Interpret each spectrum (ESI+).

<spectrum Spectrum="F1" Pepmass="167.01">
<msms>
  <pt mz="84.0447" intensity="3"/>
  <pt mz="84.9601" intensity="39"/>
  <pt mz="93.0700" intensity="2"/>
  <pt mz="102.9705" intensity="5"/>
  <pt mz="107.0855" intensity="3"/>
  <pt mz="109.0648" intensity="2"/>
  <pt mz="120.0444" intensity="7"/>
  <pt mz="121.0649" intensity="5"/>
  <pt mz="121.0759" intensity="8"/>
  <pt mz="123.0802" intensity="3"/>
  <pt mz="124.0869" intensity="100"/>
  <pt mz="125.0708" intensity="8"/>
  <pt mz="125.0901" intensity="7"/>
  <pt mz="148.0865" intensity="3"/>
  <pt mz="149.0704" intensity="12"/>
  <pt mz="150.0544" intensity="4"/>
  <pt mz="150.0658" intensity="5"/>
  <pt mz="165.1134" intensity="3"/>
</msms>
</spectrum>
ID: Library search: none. Formula: undetermined. RT = 548 s

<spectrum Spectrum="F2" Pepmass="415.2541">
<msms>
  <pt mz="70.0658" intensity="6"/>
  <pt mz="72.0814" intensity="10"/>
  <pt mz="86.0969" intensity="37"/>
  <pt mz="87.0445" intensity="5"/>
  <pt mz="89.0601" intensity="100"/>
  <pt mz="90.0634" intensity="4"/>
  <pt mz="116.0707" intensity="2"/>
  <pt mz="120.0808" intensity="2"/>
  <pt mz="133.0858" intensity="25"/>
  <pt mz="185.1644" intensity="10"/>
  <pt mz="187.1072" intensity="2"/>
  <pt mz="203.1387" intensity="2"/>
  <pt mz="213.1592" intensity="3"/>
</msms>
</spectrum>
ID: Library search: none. Formula: undetermined. Low-mass fragments fit 89.0601 C4H9O2+, 87.0445 C4H7O2+, 86.0969 C5H12N+, 72.0814 C4H10N+, 70.0658 C4H8N+. Often a marker: 89.0601 (polyethylene glycol unit), 86.0969 (leucine or isoleucine immonium); isomers are possible. RT = 555 s

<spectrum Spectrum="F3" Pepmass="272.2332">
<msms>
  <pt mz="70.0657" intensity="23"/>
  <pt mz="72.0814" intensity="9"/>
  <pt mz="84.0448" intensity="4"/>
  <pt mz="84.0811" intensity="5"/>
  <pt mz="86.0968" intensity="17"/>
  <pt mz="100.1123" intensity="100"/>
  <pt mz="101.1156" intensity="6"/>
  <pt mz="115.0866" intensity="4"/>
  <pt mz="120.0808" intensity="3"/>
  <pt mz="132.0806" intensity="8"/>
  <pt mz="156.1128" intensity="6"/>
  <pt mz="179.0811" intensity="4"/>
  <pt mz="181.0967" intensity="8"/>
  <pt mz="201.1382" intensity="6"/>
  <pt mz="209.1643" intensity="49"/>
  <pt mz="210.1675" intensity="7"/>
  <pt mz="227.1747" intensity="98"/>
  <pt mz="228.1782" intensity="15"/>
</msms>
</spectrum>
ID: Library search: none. Formula: undetermined. Low-mass fragments fit 156.1128 C7H14N3O+, 100.1123 C6H14N+, 86.0968 C5H12N+, 72.0814 C4H10N+, 70.0657 C4H8N+. Often a marker: 86.0968 (leucine or isoleucine immonium), 70.0657 (proline immonium); isomers are possible. RT = 539 s

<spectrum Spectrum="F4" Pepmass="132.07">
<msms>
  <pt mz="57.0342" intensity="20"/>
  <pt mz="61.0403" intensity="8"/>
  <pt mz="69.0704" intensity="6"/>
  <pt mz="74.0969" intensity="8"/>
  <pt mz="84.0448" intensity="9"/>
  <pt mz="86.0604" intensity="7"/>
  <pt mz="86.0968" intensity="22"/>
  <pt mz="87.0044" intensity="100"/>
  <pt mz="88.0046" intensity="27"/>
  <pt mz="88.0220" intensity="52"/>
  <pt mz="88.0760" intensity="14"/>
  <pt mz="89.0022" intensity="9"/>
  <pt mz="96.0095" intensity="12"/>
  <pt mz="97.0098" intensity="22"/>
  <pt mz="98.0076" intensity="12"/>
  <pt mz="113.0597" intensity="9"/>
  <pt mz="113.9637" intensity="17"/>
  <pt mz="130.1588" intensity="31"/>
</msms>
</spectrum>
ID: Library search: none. Formula: undetermined. Low-mass fragments fit 86.0968 C5H12N+, 69.0704 C5H9+. Often a marker: 86.0968 (leucine or isoleucine immonium); isomers are possible. RT = 547 s

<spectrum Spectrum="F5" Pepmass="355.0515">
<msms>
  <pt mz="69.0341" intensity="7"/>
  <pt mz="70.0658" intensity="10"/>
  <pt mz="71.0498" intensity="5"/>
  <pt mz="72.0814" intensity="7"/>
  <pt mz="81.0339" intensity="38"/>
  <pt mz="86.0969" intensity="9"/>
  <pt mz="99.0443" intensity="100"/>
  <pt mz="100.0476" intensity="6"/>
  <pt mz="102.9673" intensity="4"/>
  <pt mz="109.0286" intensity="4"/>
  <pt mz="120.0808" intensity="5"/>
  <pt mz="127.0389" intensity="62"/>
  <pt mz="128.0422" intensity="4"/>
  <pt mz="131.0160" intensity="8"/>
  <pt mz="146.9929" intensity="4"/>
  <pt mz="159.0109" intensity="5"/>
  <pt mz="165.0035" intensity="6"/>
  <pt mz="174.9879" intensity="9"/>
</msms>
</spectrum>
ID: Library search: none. Formula: undetermined. Low-mass fragments fit 99.0443 C5H7O2+, 86.0969 C5H12N+, 81.0339 C5H5O+, 72.0814 C4H10N+, 71.0498 C4H7O+, 70.0658 C4H8N+, 69.0341 C4H5O+. RT = 556 s

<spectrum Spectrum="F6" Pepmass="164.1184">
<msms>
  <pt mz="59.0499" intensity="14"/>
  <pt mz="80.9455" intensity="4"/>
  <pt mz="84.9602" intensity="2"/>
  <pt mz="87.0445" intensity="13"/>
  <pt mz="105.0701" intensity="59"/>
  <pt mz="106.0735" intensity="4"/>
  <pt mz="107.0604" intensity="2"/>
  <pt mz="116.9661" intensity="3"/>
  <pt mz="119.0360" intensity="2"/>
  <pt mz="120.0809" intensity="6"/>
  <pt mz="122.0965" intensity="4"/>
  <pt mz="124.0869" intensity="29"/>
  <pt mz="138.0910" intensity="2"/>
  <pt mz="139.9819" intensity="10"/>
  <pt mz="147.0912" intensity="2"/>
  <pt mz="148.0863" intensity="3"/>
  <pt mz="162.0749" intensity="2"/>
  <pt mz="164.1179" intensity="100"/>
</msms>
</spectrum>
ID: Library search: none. Formula: undetermined. Low-mass fragments fit 124.0869 C6H10N3+, 122.0965 C8H12N+, 120.0809 C8H10N+, 105.0701 C8H9+. RT = 556 s

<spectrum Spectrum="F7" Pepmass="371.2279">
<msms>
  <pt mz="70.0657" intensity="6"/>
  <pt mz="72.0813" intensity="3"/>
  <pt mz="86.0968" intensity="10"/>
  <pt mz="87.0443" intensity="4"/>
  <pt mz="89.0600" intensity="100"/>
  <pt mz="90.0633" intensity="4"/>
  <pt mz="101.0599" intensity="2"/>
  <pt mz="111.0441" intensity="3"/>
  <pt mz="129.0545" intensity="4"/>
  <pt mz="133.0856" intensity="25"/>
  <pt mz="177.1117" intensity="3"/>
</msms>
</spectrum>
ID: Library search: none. Formula: undetermined. Low-mass fragments fit 89.0600 C4H9O2+, 86.0968 C5H12N+, 70.0657 C4H8N+. Often a marker: 89.0600 (polyethylene glycol unit); isomers are possible. RT = 546 s

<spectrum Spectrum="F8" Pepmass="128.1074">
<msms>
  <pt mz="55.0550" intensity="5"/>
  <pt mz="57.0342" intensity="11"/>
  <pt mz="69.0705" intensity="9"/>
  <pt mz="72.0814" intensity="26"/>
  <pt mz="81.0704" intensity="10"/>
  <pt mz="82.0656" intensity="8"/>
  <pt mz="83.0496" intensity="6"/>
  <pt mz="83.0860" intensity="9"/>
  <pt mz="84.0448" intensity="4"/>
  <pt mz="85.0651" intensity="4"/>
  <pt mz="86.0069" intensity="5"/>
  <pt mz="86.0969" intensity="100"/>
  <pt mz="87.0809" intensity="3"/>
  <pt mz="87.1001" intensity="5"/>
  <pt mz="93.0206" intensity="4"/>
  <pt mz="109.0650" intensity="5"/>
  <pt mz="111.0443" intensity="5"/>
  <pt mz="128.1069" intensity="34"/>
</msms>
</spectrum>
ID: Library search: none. Formula: undetermined. Low-mass fragments fit 86.0969 C5H12N+, 83.0860 C6H11+, 83.0496 C5H7O+, 82.0656 C5H8N+, 81.0704 C6H9+, 72.0814 C4H10N+, 69.0705 C5H9+, 57.0342 C3H5O+, 55.0550 C4H7+. Often a marker: 86.0969 (leucine or isoleucine immonium); isomers are possible. RT = 550 s

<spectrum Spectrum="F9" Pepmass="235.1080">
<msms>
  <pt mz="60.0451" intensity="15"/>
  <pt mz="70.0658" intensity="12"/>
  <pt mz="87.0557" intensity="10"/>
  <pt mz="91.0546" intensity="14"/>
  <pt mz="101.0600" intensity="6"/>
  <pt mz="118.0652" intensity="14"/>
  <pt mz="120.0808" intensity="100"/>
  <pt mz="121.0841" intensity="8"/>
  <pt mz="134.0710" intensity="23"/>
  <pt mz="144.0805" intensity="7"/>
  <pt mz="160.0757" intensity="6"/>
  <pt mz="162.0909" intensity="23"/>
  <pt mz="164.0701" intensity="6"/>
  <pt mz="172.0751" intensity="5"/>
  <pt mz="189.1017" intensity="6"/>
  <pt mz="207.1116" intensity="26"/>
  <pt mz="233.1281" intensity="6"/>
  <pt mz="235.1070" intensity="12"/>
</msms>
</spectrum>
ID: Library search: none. Formula: undetermined. Low-mass fragments fit 144.0805 C10H10N+, 120.0808 C8H10N+, 118.0652 C8H8N+, 101.0600 C5H9O2+, 91.0546 C7H7+, 87.0557 C3H7N2O+, 70.0658 C4H8N+, 60.0451 C2H6NO+. Often a marker: 120.0808 (phenylalanine immonium); isomers are possible. RT = 549 s

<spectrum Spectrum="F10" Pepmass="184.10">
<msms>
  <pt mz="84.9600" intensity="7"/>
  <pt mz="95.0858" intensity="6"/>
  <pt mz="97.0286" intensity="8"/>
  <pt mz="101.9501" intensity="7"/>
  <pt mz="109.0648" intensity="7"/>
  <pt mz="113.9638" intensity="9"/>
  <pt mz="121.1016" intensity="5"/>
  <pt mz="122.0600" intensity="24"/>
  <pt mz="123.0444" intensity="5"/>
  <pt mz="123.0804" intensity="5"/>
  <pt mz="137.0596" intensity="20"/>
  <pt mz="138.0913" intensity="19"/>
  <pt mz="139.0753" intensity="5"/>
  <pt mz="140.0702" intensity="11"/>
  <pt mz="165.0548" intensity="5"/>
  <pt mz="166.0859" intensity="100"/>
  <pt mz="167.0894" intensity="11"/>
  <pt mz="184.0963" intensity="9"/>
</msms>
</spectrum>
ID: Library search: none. Formula: undetermined. Low-mass fragments fit 121.1016 C9H13+. RT = 558 s

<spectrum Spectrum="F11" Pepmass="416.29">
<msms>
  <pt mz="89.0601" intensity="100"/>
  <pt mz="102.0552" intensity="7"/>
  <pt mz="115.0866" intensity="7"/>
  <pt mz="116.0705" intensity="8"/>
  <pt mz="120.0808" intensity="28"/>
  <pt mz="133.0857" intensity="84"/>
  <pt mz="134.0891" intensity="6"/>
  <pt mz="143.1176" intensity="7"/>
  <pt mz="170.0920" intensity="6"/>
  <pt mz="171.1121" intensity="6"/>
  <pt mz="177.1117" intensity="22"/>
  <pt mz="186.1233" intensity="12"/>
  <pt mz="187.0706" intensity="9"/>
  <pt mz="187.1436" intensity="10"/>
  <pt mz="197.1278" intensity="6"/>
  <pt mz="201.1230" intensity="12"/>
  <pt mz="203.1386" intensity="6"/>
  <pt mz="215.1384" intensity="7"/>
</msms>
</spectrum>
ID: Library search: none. Formula: undetermined. Low-mass fragments fit 120.0808 C8H10N+, 116.0705 C5H10NO2+, 115.0866 C5H11N2O+, 102.0552 C4H8NO2+, 89.0601 C4H9O2+. Often a marker: 120.0808 (phenylalanine immonium), 89.0601 (polyethylene glycol unit); isomers are possible. RT = 546 s

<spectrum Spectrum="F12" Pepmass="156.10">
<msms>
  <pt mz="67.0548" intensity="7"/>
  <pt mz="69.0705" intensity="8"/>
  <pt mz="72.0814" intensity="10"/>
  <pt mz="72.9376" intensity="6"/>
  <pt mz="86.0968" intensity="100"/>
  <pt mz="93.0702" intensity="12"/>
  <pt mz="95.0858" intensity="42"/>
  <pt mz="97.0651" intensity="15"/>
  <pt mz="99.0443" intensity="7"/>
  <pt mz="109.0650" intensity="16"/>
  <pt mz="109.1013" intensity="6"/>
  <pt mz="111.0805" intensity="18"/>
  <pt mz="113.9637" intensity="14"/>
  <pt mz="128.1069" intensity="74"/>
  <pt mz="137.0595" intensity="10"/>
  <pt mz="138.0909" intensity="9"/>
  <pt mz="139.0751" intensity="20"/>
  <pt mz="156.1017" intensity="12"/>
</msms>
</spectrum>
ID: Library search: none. Formula: undetermined. Low-mass fragments fit 109.1013 C8H13+, 86.0968 C5H12N+, 72.0814 C4H10N+. Often a marker: 86.0968 (leucine or isoleucine immonium); isomers are possible. RT = 563 s

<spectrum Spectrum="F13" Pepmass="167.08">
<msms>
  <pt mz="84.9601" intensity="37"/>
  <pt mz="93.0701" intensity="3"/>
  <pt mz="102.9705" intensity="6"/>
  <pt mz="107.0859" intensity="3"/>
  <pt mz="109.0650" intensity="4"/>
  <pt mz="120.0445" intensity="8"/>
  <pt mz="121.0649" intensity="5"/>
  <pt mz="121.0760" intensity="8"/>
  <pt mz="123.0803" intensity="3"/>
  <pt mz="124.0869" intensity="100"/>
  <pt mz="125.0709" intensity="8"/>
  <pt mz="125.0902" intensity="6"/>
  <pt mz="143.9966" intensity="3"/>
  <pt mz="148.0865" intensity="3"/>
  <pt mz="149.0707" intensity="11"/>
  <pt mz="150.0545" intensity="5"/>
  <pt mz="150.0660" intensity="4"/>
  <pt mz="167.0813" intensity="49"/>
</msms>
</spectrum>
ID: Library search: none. Formula: undetermined. Low-mass fragments fit 121.0760 C7H9N2+. RT = 548 s

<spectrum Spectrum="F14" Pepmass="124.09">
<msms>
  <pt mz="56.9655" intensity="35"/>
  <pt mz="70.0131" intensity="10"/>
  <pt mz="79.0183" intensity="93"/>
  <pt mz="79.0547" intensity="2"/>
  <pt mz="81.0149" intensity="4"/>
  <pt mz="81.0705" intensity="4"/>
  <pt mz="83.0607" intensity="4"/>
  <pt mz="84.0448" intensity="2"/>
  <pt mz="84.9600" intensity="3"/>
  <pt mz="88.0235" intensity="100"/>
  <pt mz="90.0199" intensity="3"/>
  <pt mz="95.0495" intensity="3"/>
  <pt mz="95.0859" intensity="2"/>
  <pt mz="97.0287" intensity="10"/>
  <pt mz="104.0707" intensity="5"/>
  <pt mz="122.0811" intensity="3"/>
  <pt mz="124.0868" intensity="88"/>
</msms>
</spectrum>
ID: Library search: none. Formula: undetermined. RT = 553 s

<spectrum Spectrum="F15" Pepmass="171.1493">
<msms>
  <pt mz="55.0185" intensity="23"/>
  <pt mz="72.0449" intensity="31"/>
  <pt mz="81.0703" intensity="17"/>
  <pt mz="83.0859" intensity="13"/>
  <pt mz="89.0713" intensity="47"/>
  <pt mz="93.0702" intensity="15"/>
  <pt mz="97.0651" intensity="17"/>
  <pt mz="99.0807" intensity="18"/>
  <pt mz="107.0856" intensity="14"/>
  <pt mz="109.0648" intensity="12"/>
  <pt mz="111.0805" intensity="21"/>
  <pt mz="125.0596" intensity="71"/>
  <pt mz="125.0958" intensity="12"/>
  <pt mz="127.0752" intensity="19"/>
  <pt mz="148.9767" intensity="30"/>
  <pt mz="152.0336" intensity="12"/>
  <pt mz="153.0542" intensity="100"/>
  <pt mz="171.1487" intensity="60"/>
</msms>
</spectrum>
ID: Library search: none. Formula: undetermined. Low-mass fragments fit 111.0805 C7H11O+, 99.0807 C6H11O+, 97.0651 C6H9O+, 89.0713 C3H9N2O+, 83.0859 C6H11+, 81.0703 C6H9+, 72.0449 C3H6NO+, 55.0185 C3H3O+. RT = 547 s

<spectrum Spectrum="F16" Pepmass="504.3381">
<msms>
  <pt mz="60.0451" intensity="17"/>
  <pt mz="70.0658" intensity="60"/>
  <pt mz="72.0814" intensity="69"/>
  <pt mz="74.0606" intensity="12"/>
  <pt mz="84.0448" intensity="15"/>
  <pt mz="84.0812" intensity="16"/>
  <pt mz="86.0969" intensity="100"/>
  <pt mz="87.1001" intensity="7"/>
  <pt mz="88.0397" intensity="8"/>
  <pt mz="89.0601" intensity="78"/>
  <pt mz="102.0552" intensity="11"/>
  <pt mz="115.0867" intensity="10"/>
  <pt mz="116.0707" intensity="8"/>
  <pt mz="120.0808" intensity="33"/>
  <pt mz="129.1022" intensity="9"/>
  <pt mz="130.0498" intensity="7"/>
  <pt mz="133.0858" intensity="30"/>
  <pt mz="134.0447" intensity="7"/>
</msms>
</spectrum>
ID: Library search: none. Formula: undetermined. Low-mass fragments fit 130.0498 C5H8NO3+, 120.0808 C8H10N+, 116.0707 C5H10NO2+, 115.0867 C5H11N2O+, 102.0552 C4H8NO2+, 89.0601 C4H9O2+, 88.0397 C3H6NO2+, 86.0969 C5H12N+, 84.0812 C5H10N+, 84.0448 C4H6NO+, 74.0606 C3H8NO+, 72.0814 C4H10N+, 70.0658 C4H8N+, 60.0451 C2H6NO+. Often a marker: 120.0808 (phenylalanine immonium), 89.0601 (polyethylene glycol unit), 86.0969 (leucine or isoleucine immonium); isomers are possible. RT = 565 s

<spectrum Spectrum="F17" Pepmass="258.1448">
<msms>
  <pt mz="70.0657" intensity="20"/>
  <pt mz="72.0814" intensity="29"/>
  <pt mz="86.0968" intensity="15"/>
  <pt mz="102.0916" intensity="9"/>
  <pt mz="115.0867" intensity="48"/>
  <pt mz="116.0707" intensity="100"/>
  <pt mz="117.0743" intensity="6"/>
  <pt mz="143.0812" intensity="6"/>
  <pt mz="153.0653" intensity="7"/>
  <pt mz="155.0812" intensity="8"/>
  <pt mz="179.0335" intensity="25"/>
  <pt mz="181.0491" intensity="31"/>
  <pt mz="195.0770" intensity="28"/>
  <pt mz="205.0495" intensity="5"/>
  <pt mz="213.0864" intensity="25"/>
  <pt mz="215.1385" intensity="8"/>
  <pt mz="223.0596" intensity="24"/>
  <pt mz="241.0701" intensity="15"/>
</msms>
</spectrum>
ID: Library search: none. Formula: undetermined. Low-mass fragments fit 143.0812 C6H11N2O2+, 116.0707 C5H10NO2+, 115.0867 C5H11N2O+, 102.0916 C5H12NO+, 86.0968 C5H12N+, 72.0814 C4H10N+, 70.0657 C4H8N+. Often a marker: 86.0968 (leucine or isoleucine immonium), 70.0657 (proline immonium); isomers are possible. RT = 544 s

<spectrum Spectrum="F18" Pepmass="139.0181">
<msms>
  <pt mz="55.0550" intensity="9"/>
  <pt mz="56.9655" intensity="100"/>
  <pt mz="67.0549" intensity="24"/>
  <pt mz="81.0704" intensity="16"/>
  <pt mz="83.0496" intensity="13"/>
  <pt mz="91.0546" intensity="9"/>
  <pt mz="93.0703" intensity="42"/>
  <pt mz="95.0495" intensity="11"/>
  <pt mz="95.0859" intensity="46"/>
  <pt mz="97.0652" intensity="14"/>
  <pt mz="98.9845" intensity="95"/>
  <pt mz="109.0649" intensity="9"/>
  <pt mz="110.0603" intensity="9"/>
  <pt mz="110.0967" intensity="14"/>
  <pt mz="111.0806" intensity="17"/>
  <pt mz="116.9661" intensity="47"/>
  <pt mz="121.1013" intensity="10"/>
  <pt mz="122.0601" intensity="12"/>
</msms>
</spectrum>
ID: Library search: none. Formula: undetermined. Low-mass fragments fit 55.0550 C4H7+. RT = 566 s

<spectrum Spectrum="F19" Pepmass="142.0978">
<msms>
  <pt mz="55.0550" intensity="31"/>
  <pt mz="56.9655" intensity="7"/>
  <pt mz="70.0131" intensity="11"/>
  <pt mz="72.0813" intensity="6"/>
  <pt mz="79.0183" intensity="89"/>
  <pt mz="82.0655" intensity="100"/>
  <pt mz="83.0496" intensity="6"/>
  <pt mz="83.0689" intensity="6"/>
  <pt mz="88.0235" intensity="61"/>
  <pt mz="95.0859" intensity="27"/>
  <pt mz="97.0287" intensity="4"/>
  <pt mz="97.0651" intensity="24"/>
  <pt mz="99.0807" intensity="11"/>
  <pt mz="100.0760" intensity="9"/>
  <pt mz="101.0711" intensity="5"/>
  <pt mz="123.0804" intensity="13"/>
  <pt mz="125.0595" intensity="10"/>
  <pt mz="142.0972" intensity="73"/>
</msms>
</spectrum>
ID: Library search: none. Formula: undetermined. Low-mass fragments fit 100.0760 C5H10NO+, 99.0807 C6H11O+, 97.0651 C6H9O+, 95.0859 C7H11+, 83.0496 C5H7O+, 82.0655 C5H8N+, 72.0813 C4H10N+, 55.0550 C4H7+. RT = 540 s

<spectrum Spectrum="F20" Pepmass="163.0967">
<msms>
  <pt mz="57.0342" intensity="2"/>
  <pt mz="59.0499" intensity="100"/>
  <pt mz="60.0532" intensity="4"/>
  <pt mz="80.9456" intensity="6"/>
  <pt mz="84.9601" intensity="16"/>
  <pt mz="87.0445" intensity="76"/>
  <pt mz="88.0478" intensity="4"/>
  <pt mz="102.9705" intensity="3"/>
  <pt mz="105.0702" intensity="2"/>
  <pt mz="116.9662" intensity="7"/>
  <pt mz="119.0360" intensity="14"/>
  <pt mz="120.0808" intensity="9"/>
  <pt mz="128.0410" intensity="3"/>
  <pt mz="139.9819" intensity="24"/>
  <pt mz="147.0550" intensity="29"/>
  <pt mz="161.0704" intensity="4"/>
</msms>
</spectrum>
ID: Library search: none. Formula: undetermined. Low-mass fragments fit 120.0808 C8H10N+, 87.0445 C4H7O2+, 59.0499 C3H7O+. RT = 566 s

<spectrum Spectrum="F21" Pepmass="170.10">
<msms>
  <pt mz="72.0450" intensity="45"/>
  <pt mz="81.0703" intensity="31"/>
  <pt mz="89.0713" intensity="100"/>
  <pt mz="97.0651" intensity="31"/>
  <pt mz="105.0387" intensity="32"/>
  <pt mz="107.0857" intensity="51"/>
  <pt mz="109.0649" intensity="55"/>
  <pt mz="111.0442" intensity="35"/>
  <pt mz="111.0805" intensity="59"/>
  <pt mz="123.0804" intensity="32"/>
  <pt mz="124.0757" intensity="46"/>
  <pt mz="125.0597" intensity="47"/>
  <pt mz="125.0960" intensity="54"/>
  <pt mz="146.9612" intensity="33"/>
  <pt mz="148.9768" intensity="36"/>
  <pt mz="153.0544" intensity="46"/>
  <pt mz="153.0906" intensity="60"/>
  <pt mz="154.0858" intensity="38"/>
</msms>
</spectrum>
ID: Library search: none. Formula: undetermined. Low-mass fragments fit 107.0857 C8H11+, 89.0713 C3H9N2O+, 81.0703 C6H9+. RT = 552 s

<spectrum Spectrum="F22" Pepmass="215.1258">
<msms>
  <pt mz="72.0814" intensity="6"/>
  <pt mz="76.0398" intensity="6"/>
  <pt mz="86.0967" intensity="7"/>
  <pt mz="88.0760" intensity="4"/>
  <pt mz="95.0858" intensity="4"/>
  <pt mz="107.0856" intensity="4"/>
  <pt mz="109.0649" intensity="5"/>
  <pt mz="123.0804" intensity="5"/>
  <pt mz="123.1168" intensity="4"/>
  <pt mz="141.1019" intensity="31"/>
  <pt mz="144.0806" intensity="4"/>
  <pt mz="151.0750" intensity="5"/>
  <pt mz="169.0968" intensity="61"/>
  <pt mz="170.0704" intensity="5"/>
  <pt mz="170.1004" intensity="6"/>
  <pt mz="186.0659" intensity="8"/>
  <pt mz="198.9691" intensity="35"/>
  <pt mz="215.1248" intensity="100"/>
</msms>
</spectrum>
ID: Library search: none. Formula: undetermined. Low-mass fragments fit 123.1168 C9H15+, 86.0967 C5H12N+, 72.0814 C4H10N+. RT = 560 s

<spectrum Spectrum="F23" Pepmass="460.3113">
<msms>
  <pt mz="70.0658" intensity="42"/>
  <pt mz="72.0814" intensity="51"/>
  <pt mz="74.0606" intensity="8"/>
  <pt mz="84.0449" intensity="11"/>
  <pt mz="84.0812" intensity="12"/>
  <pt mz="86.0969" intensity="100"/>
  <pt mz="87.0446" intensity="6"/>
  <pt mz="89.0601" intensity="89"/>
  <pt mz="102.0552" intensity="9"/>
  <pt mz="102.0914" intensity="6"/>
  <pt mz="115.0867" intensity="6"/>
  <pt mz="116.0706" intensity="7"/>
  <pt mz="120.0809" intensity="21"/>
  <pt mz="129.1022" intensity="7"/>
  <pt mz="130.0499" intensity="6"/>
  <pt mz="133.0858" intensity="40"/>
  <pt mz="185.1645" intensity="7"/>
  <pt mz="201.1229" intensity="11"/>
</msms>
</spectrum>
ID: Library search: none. Formula: undetermined. Low-mass fragments fit 130.0499 C5H8NO3+, 120.0809 C8H10N+, 116.0706 C5H10NO2+, 115.0867 C5H11N2O+, 102.0914 C5H12NO+, 102.0552 C4H8NO2+, 89.0601 C4H9O2+, 87.0446 C4H7O2+, 86.0969 C5H12N+, 84.0812 C5H10N+, 84.0449 C4H6NO+, 74.0606 C3H8NO+, 72.0814 C4H10N+, 70.0658 C4H8N+. Often a marker: 120.0809 (phenylalanine immonium), 89.0601 (polyethylene glycol unit), 86.0969 (leucine or isoleucine immonium); isomers are possible. RT = 557 s

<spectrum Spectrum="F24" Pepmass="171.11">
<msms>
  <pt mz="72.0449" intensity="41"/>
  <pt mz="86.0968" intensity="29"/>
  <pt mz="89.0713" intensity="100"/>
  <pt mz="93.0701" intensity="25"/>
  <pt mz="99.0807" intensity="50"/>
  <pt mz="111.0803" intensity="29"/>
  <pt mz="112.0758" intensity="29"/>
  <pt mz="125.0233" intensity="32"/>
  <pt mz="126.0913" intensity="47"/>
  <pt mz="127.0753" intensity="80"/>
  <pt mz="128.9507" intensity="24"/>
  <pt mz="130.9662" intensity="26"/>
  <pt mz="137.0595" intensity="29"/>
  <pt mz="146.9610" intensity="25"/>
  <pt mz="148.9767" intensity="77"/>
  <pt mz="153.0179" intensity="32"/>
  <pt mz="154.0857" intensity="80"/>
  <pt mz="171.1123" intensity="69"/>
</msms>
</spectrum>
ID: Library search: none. Formula: undetermined. Low-mass fragments fit 89.0713 C3H9N2O+, 86.0968 C5H12N+. Often a marker: 86.0968 (leucine or isoleucine immonium); isomers are possible. RT = 540 s

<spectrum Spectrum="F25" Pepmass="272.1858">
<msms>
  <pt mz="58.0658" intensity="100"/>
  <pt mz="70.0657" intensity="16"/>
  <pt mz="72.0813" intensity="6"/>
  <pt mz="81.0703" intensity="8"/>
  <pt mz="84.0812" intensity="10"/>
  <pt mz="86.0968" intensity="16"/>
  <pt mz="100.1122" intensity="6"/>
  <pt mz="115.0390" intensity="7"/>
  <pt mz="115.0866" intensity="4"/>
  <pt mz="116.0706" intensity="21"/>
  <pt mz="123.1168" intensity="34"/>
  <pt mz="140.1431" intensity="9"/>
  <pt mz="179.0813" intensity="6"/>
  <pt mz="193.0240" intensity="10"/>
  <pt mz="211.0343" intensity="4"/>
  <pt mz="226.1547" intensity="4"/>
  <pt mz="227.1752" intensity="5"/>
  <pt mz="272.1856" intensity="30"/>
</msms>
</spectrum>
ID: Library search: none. Formula: undetermined. Low-mass fragments fit 140.1431 C9H18N+, 123.1168 C9H15+, 116.0706 C5H10NO2+, 115.0390 C5H7O3+, 100.1122 C6H14N+, 86.0968 C5H12N+, 84.0812 C5H10N+, 81.0703 C6H9+, 72.0813 C4H10N+, 70.0657 C4H8N+, 58.0658 C3H8N+. Often a marker: 86.0968 (leucine or isoleucine immonium), 70.0657 (proline immonium); isomers are possible. RT = 546 s

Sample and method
Source: Nostoc punctiforme
MS platform: Q Exactive
Study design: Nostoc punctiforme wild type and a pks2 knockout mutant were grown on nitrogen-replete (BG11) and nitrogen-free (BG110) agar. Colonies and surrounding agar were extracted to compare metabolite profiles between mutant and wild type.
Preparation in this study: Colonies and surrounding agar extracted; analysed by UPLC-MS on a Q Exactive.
Run details: genotype: wild type; strain: ATCC 29133 (PCC 73102); medium: BG110 agar (no nitrogen); extract: colony and surrounding agar
Project: Nostoc punctiforme ATCC 29133
Repository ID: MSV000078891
